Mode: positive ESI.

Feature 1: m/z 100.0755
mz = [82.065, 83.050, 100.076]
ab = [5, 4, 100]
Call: Ion formula C5H10NO+; adduct and structure open. A better scan would help confirm this. Estimated probability 0.97. tR 0.5 min.
Chance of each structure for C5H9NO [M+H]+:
1-ethanimidoylcyclopropan-1-ol, CC(=N)C1(O)CC1 12%
4-aminopent-4-en-2-one, C=C(N)CC(C)=O 5%
4-iminopent-1-en-2-ol, C=C(O)CC(C)=N 4%
4-aminopent-3-en-2-one, CC(=O)C=C(C)N 3%
other 76%
Peak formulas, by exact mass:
82.065 C5H8N+ loss of H2O
100.076 precursor
